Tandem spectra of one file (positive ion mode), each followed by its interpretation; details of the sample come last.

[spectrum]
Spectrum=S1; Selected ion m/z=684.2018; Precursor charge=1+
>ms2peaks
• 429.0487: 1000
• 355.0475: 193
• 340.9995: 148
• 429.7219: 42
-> Likely siloxane background ion. A better scan would help confirm this. Confidence 0.93. Observed at 3101 s.

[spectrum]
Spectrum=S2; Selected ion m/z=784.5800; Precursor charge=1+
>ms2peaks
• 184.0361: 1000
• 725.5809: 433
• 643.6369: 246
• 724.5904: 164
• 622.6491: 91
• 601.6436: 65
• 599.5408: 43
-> Ion formula probably C44H83NO8P+. A better scan would help confirm this. Confidence 0.52. Observed at 3103 s.
Fragment ions: 725.5809: C43H82O6P+ loss of CHNO2; 599.5408: C40H71O3+; 184.0361: C4H11NO5P+

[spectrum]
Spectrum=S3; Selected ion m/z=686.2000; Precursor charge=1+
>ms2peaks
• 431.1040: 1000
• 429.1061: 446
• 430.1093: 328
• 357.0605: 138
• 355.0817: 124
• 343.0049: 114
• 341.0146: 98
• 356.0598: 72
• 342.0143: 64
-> Likely siloxane background ion. A better scan would help confirm this. Confidence 0.93. Observed at 3112 s.

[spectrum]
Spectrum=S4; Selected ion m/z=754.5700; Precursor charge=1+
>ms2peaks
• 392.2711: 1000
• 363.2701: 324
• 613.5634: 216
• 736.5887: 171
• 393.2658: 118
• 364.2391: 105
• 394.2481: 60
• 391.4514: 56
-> Ion formula probably C43H81NO7P+. A better scan would help confirm this. Confidence 0.80. Observed at 3113 s.
Fragment ions: 393.2658: C26H35NO2+•

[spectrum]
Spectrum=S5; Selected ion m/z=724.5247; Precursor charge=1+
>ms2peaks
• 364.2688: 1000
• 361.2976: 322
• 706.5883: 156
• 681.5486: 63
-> Ion formula probably C41H75NO7P+. Observed at 3118 s.

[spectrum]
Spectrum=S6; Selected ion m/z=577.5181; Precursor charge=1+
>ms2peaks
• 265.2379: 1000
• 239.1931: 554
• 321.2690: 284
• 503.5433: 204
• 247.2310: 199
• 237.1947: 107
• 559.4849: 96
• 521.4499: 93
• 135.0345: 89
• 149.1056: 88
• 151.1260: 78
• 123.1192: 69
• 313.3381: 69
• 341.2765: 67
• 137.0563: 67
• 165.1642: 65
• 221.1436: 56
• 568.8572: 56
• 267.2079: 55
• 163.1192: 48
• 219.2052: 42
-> Ion formula C37H69O4+; adduct and structure open. A better scan would help confirm this. Some main peaks are unassigned, so the spectrum may be mixed. Observed at 3128 s.

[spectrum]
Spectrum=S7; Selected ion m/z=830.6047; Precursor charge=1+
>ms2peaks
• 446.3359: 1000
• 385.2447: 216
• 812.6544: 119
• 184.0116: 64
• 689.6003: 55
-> Ion formula C49H85NO7P+; adduct and structure open. Likely class: Glycerophospholipids. A better scan would help confirm this. Confidence 0.95. Observed at 3131 s.
Fragment ions: 689.6003: C44H82O3P+; 446.3359: C28H46O4+•

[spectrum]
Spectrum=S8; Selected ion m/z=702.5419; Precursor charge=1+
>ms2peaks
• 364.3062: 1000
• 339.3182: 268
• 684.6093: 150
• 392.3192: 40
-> Ion formula probably C39H77NO7P+. A better scan would help confirm this. Observed at 3145 s.

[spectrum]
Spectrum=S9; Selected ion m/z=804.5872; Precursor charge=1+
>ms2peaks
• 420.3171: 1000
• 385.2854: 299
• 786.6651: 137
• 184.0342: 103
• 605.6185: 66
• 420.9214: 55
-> Ion formula C47H83NO7P+; adduct and structure open. A better scan would help confirm this. Confidence 0.98. Observed at 3149 s.
Fragment ions: 385.2854: C22H42O3P+

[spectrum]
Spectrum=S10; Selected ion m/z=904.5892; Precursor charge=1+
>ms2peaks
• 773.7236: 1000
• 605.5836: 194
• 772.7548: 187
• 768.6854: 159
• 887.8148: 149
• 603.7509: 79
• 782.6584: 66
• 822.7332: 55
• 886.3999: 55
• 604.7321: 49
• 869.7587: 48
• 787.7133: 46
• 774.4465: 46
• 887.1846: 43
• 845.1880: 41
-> Ion formula probably C47H87NO13P+. Some main peaks are unassigned, so the spectrum may be mixed. Observed at 3155 s.

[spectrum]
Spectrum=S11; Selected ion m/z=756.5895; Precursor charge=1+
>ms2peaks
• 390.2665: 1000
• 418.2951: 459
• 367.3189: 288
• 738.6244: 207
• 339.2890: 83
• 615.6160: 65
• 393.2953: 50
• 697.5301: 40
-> Ion formula probably C43H83NO7P+. A better scan would help confirm this. Confidence 0.80. Observed at 3162 s.
Fragment ions: 367.3189: C23H43O3+; 339.2890: C21H39O3+

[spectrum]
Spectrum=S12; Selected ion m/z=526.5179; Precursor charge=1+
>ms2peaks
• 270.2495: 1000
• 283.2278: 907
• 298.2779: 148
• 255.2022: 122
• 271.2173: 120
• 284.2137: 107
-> Ion formula C33H68NO3+; adduct and structure open. A better scan would help confirm this. Observed at 3163 s.

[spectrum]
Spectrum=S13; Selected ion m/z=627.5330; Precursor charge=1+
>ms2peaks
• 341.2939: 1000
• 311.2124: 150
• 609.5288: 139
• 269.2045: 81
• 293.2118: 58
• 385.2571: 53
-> Ion formula C41H71O4+; adduct and structure open. A better scan would help confirm this. Some main peaks are unassigned, so the spectrum may be mixed. Observed at 3172 s.

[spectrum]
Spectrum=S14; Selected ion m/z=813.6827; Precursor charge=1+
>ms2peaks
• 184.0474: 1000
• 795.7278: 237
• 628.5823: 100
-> Ion formula probably C47H94N2O6P+. A better scan would help confirm this. Observed at 3177 s.

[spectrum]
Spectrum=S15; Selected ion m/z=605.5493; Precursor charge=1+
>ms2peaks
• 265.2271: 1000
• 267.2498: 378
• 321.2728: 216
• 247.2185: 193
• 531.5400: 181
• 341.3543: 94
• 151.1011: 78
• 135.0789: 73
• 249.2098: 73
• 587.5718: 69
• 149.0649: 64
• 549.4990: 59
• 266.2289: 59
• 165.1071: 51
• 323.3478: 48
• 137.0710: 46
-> Ion formula probably C39H73O4+. A better scan would help confirm this. Observed at 3179 s.

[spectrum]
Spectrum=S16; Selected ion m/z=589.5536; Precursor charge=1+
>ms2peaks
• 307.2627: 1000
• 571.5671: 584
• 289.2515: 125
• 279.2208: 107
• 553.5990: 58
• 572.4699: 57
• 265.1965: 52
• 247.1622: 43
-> Ion C39H73O3+, likely [M+H]+ of C39H72O3; structure open. A better scan would help confirm this. Confidence 0.83. Observed at 3186 s.
Fragment ions: 307.2627: C20H35O2+; 289.2515: C20H33O+

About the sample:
Source: Homo sapiens
Acquired on: LTQ Orbitrap Velos
Preparation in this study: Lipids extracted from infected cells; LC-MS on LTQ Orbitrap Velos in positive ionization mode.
This injection: time: 60 h post-infection; treatment: icSARS-CoV delta ORF6 mutant infection; strain: 2B4; method: lipidomics, positive ionization, LTQ Orbitrap Velos; dose: MOI 5; material: cells
Title: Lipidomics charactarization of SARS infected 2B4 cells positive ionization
Keywords: proteomics
